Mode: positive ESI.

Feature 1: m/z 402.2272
105.0699 : 28, 133.0642 : 999 "C9H9O+"
171.1152 : 39, 235.1326 : 32
251.1266 : 844 "C14H19O4+ loss of C9H13NO", 385.2006 : 289 "C23H29O5+ loss of NH3"
Assignment: Best ion formula, uncertain: C23H32NO5+. It comes off at 53 s.

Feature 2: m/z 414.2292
107.0852 : 50 "C8H11+", 119.0853 : 707 "C9H11+"
129.0542 : 28, 133.0637 : 48 "C9H9O+"
135.0800 : 149 "C9H11O+", 159.1161 : 34
199.1103 : 31, 207.1013 : 31
217.1202 : 25, 247.1313 : 45 "C15H19O3+ loss of C9H13NO2"
263.1264 : 196 "C15H19O4+ loss of C9H13NO", 397.2008 : 999 "C24H29O5+ loss of NH3"
414.2280 : 562 "C24H32NO5+ precursor"
Assignment: Likely formula C24H28O5 ([M+NH4]+, ion C24H32NO5+). It comes off at 53 s.

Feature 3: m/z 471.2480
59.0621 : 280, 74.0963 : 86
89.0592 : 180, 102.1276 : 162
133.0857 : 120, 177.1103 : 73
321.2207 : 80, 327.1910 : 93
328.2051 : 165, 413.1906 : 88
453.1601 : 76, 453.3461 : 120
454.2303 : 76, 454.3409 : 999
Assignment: Low-mass fragments fit 102.1276 C6H16N+, 89.0592 C4H9O2+, 74.0963 C4H12N+. It comes off at 54 s.

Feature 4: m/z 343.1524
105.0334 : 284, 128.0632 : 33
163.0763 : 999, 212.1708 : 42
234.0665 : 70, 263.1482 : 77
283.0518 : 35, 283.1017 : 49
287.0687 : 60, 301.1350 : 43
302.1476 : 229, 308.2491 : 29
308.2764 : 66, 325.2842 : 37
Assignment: Best ion formula, uncertain: C20H23O5+. This scan alone may not settle the call. It comes off at 55 s.

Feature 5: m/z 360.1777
105.0344 : 173, 135.1186 : 28
163.0754 : 999 "C10H11O2+ loss of C10H15NO3", 191.1779 : 37
301.1413 : 21, 343.1548 : 249 "C20H23O5+ loss of NH3"
Assignment: [M+NH4]+ of C20H22O5; a weak lead is Di(propylene glycol) dibenzoate, CC(COCC(C)OC(=O)c1ccccc1)OC(=O)c1ccccc1 or something close to it. It comes off at 56 s.
Possible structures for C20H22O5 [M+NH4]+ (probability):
  Di(propylene glycol) dibenzoate, CC(COCC(C)OC(=O)c1ccccc1)OC(=O)c1ccccc1 (40%)
  3-(3-benzoyloxypropoxy)propyl benzoate, O=C(OCCCOCCCOC(=O)c1ccccc1)c1ccccc1 (8%)
  2-(2-benzoyloxypropoxy)propyl benzoate, CC(COC(=O)c1ccccc1)OCC(C)OC(=O)c1ccccc1 (4%)
  2-(1-benzoyloxypropan-2-yloxy)propyl benzoate, CC(COC(=O)c1ccccc1)OC(C)COC(=O)c1ccccc1 (3%)
  other (45%)

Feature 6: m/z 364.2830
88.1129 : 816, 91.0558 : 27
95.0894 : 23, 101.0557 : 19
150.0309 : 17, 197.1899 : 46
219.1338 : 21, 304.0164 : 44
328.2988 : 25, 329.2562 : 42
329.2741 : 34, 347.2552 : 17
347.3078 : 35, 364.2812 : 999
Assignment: Low-mass fragments fit 88.1129 C5H14N+. Candidate ion formulas, none certain: C22H38NO3+ 0.45. It comes off at 56 s.

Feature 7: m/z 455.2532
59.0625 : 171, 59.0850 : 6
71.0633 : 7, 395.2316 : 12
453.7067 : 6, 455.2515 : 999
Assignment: Composition C26H35N2O5+; not identified further. Another ion of the same compound would help confirm this. It comes off at 56 s.

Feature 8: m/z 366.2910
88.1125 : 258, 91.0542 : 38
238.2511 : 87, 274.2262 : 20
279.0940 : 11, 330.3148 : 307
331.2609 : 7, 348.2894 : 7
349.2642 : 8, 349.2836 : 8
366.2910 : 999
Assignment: Precursor loses HCl to 330.3148. Low-mass fragments fit 91.0542 C7H7+, 88.1125 C5H14N+. It comes off at 59 s.

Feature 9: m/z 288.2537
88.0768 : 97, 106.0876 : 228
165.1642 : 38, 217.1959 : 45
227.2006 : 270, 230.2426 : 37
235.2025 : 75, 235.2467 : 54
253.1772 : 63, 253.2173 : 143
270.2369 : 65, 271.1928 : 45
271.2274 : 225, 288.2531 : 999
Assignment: Composition C16H34NO3+; not identified further. This scan alone may not settle the call. It comes off at 60 s.

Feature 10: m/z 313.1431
91.0552 : 716, 121.0278 : 24
142.1578 : 38, 149.0232 : 999 "C8H5O3+ loss of C11H16O"
172.1689 : 60, 205.0865 : 283 "C12H13O3+ loss of C7H8O"
239.0701 : 45 "C15H11O3+ loss of C4H10O", 313.1437 : 390 "C19H21O4+ precursor"
Assignment: Likely Benzyl butyl phthalate, CCCCOC(=O)c1ccccc1C(=O)OCc1ccccc1 or a close isomer (C19H20O4, [M+H]+). Likely class: Benzene and substituted derivatives. It comes off at 61 s.
Possible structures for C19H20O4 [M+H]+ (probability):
  Benzyl butyl phthalate, CCCCOC(=O)c1ccccc1C(=O)OCc1ccccc1 (48%)
  other (52%)

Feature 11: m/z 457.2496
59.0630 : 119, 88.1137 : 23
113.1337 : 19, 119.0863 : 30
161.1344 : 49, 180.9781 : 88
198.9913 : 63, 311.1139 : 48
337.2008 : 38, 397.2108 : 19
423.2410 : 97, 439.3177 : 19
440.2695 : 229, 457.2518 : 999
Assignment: Low-mass fragments fit 119.0863 C9H11+. It comes off at 61 s.

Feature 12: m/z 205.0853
84.9972 : 127, 103.0029 : 38
121.0277 : 155 "C7H5O2+ (*c1ccccc1C(=O)O)", 145.0122 : 36
147.0487 : 36, 149.0231 : 999 "C8H5O3+ (*C(=O)c1ccccc1C(=O)O)"
170.0879 : 58
Assignment: [M+H-H2O]+ of C12H14O4, probably Monobutyl phthalate, CCCCOC(=O)c1ccccc1C(=O)O. Likely class: Benzene and substituted derivatives. It comes off at 63 s.
Possible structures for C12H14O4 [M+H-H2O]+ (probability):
  Monobutyl phthalate, CCCCOC(=O)c1ccccc1C(=O)O (80%)
  other (20%)

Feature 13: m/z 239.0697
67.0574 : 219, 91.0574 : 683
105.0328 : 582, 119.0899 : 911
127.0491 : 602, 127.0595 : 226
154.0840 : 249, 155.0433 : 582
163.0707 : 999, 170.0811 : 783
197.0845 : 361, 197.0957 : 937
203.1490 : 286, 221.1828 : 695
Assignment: Unknown. It comes off at 63 s.

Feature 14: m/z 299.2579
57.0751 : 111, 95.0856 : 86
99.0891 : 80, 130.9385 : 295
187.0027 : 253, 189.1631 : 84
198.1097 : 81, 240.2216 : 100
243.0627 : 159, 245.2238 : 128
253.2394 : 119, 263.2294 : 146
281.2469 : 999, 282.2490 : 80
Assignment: Precursor loses H2O to 281.2469. Low-mass fragments fit 95.0856 C7H11+. Candidate ion formulas, none certain: C18H35O3+ 0.48. It comes off at 64 s.

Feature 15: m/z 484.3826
71.0891 : 16, 85.1017 : 13
88.1139 : 35, 89.0603 : 36 "C4H9O2+"
133.0857 : 52 "C6H13O3+", 177.1133 : 39
185.1902 : 11, 221.1379 : 18 "C10H21O5+"
273.2377 : 20, 283.1704 : 15
327.2050 : 171, 423.3339 : 13
467.3586 : 351 "C24H51O8+ loss of NH3", 484.3814 : 999 "C24H54NO8+ precursor"
Assignment: Best ion formula, uncertain: C24H54NO8+. This scan alone may not settle the call. It comes off at 65 s.
Possible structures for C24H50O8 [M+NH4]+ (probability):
  CCCCCCCCCCOCCOCCOCCOCCOCCOCCOCCO (32%)
  other (68%)

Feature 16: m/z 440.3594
71.0861 : 11, 89.0599 : 55 "C4H9O2+"
133.0859 : 70 "C6H13O3+", 141.1639 : 11
177.1115 : 34 "C8H17O4+", 180.9771 : 20
229.2180 : 22, 239.1538 : 18
273.2445 : 12, 283.1743 : 226 "C12H27O7+ loss of C10H23N"
339.2244 : 15, 423.2444 : 18
423.3290 : 516 "C22H47O7+ loss of NH3", 440.3561 : 999 "C22H50NO7+ precursor"
Assignment: [M+NH4]+ of C22H46O7; a weak lead is CCCCCCCCCCOCCOCCOCCOCCOCCOCCO or something close to it. It comes off at 67 s.
Possible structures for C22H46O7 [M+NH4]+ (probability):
  CCCCCCCCCCOCCOCCOCCOCCOCCOCCO (60%)
  CC(C)CCCCCCCOCCOCCOCCOCCOCCOCCO (5%)
  CCCCCC(CCC)COCCOCCOCCOCCOCCOCCO (3%)
  other (32%)

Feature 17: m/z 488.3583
89.0601 : 21, 119.0855 : 19
121.0643 : 23, 133.0858 : 44
147.0810 : 15, 165.0919 : 32
177.1118 : 20, 209.1152 : 15
233.1908 : 38 "C16H25O+ (*CCOc1ccc(C(C)(C)CC(C)(C)C)cc1)", 277.2146 : 75
359.2050 : 204 "C18H31O7+ (*c1ccc(OCCOCCOCCOCCOCCOCCO)cc1)", 415.2071 : 37
471.3301 : 582 "C26H47O7+ loss of NH3", 488.3578 : 999 "C26H50NO7+ precursor"
Assignment: [M+NH4]+ of C26H46O7, probably CC(C)(C)CC(C)(C)c1ccc(OCCOCCOCCOCCOCCOCCO)cc1. Likely class: Benzene and substituted derivatives. It comes off at 67 s.
Possible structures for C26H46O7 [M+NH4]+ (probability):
  CC(C)(C)CC(C)(C)c1ccc(OCCOCCOCCOCCOCCOCCO)cc1 (78%)
  other (22%)

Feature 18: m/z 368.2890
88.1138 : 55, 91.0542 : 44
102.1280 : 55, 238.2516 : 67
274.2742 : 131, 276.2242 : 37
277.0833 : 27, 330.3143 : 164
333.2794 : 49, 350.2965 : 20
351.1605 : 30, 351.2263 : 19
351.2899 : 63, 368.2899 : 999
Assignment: Low-mass fragments fit 102.1280 C6H16N+, 91.0542 C7H7+. It comes off at 69 s.

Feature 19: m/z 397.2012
101.0234 : 32 "C4H5O3+", 107.0859 : 93 "C8H11+"
119.0848 : 142 "C9H11+", 129.0542 : 28 "C6H9O3+"
133.0641 : 118 "C9H9O+", 135.0803 : 256 "C9H11O+"
149.0954 : 41 "C10H13O+", 157.0995 : 31
171.1161 : 33 "C13H15+", 199.1113 : 52 "C14H15O+ loss of C10H14O4"
207.1008 : 250 "C12H15O3+ loss of C12H14O2", 263.1273 : 265 "C15H19O4+ loss of C9H10O"
380.3072 : 57, 397.2006 : 999 "C24H29O5+ precursor"
Assignment: Best ion formula, uncertain: C24H29O5+. It comes off at 69 s.
Possible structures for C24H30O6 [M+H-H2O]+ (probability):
  Dimethyldibenzylidene sorbitol, Cc1ccc(C2OC3COC(c4ccc(C)c(C)c4)OC3C(C(O)CO)O2)cc1C (10%)
  Cc1cc(C)cc(C2OC3COC(c4cc(C)cc(C)c4)OC3C(C(O)CO)O2)c1 (3%)
  other (87%)

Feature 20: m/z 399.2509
101.0949 : 16, 119.0855 : 21 "C9H11+"
120.0885 : 16, 133.0654 : 16 "C9H9O+"
135.0790 : 37, 136.0815 : 22
199.0738 : 131, 208.1039 : 21
209.1080 : 21, 265.1310 : 33
299.1624 : 236 "C12H28O6P+ (*OP(=O)(OCCOCCCC)OCCOCCCC)", 317.1164 : 88
338.9723 : 15, 399.2481 : 999 "C18H40O7P+ precursor"
Assignment: [M+H]+ of C18H39O7P, probably Tri(butoxyethyl)phosphate, CCCCOCCOP(=O)(OCCOCCCC)OCCOCCCC. It comes off at 69 s.
Possible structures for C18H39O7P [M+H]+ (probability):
  Tri(butoxyethyl)phosphate, CCCCOCCOP(=O)(OCCOCCCC)OCCOCCCC (82%)
  other (18%)

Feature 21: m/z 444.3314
89.0602 : 31, 121.0645 : 61 "C8H9O+"
133.0868 : 60, 147.0768 : 16
165.0890 : 60, 209.1178 : 39 "C12H17O3+"
233.1898 : 44 "C16H25O+", 277.2152 : 65
315.1771 : 451, 321.2481 : 18
399.2421 : 25, 427.3045 : 745 "C24H43O6+ loss of NH3"
444.3306 : 999 "C24H46NO6+ precursor"
Assignment: Tentatively CC(C)(C)CC(C)(C)c1ccc(OCCOCCOCCOCCOCCO)cc1 (C24H42O6, [M+NH4]+). Likely class: Benzene and substituted derivatives. This scan alone may not settle the call. It comes off at 69 s.
Possible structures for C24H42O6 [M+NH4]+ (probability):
  CC(C)(C)CC(C)(C)c1ccc(OCCOCCOCCOCCOCCO)cc1 (69%)
  CCCCCC(C)(C)c1ccc(OCCOCCOCCOCCOCCO)cc1 (3%)
  other (28%)

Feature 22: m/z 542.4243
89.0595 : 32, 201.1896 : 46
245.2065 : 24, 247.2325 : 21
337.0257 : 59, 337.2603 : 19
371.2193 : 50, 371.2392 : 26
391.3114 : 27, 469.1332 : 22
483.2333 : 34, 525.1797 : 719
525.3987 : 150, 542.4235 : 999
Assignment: Best ion formula, uncertain: C27H60NO9+. This scan alone may not settle the call. It comes off at 70 s.

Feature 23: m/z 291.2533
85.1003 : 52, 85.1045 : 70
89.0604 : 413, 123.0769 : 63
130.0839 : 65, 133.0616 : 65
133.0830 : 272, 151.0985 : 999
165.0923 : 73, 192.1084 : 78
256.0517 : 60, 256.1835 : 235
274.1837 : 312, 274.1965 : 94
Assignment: Low-mass fragments fit 89.0604 C4H9O2+, 85.1003 C6H13+. It comes off at 71 s.

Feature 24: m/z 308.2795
57.0729 : 37, 71.0871 : 34
85.1033 : 43, 89.0604 : 204
133.0845 : 85, 151.0963 : 793 "C6H15O4+ loss of C10H23N"
179.0465 : 21, 291.2523 : 999 "C16H35O4+ loss of NH3"
308.2783 : 390 "C16H38NO4+ precursor"
Assignment: Best ion formula, uncertain: C16H38NO4+. It comes off at 71 s.
Possible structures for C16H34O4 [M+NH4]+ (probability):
  2-[2-(2-decoxyethoxy)ethoxy]ethanol, CCCCCCCCCCOCCOCCOCCO (20%)
  2-[2-[2-(3-methylnonoxy)ethoxy]ethoxy]ethanol, CCCCCCC(C)CCOCCOCCOCCO (4%)
  2-[2-[2-(8-methylnonoxy)ethoxy]ethoxy]ethanol, CC(C)CCCCCCCOCCOCCOCCO (4%)
  2-[2-[2-(2-methylnonoxy)ethoxy]ethoxy]ethanol, CCCCCCCC(C)COCCOCCOCCO (3%)
  other (69%)

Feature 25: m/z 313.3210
60.0463 : 11, 91.0551 : 88 "C7H7+"
142.1586 : 96 "C9H20N+ loss of C10H21NO", 149.0222 : 122
172.1687 : 164 "C10H22NO+ loss of C9H19N", 184.1674 : 9
205.0858 : 36, 239.0706 : 6
313.3214 : 999 "C19H41N2O+ precursor"
Assignment: Likely formula C19H40N2O ([M+H]+, ion C19H41N2O+). Likely class: Carboxylic acids and derivatives. It comes off at 71 s.

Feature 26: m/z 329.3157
268.2630 : 999 "C17H34NO+ loss of C2H7NO", 329.3160 : 520 "C19H41N2O2+ precursor"
Assignment: [M+H]+ of C19H40N2O2; a weak lead is N,N-dimethyl-3-(tetradecanoylamino)propan-1-amine oxide, CCCCCCCCCCCCCC(=O)NCCC[N+](C)(C)[O-] or something close to it. Likely class: Fatty Acyls. This scan alone may not settle the call. It comes off at 71 s.
Possible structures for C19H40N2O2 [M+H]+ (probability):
  N,N-dimethyl-3-(tetradecanoylamino)propan-1-amine oxide, CCCCCCCCCCCCCC(=O)NCCC[N+](C)(C)[O-] (52%)
  other (48%)

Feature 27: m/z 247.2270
57.0739 : 104, 59.0614 : 45
71.0866 : 17, 85.1006 : 126 "C6H13+ loss of C8H18O3"
89.0590 : 349, 107.0703 : 345 "C4H11O3+ loss of C10H20"
121.0021 : 194, 141.1609 : 47
188.0898 : 188, 212.0929 : 86
230.1429 : 30, 247.2267 : 999 "C14H31O3+ precursor"
Assignment: Likely formula C14H30O3 ([M+H]+, ion C14H31O3+). It comes off at 73 s.
Possible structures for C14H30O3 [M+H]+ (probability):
  2-[2-(8-methylnonoxy)ethoxy]ethanol, CC(C)CCCCCCCOCCOCCO (25%)
  2-(2-decoxyethoxy)ethanol, CCCCCCCCCCOCCOCCO (16%)
  2-[2-(2-methylnonoxy)ethoxy]ethanol, CCCCCCCC(C)COCCOCCO (7%)
  2-[2-(3-methylnonoxy)ethoxy]ethanol, CCCCCCC(C)CCOCCOCCO (4%)
  2-(2-decan-2-yloxyethoxy)ethanol, CCCCCCCCC(C)OCCOCCO (3%)
  other (45%)

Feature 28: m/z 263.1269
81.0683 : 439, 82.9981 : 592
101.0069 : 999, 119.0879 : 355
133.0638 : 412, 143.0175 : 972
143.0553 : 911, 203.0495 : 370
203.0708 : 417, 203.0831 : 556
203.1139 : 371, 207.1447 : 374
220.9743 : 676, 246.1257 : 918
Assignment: Best ion formula, uncertain: C15H19O4+. This scan alone may not settle the call. It comes off at 73 s.

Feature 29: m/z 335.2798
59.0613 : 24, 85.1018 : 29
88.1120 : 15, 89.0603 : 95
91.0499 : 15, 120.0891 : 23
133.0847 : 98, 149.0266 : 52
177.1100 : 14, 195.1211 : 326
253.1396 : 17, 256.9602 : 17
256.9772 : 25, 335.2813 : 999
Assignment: Low-mass fragments fit 89.0603 C4H9O2+, 85.1018 C6H13+. It comes off at 74 s.

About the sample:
Sample origin: Homo sapiens
Study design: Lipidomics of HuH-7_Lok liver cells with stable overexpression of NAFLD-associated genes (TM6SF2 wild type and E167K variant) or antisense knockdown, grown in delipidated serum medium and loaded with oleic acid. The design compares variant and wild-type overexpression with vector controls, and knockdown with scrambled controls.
Medium: delipidated serum DMEM
Dose: 200 uM
Genotype: LOC antisense knockdown
Treatment: BSA-oleic acid
Method: positive mode QTOF
Material: cells
Strain: HuH-7_Lok
Time: 24 hours
Project: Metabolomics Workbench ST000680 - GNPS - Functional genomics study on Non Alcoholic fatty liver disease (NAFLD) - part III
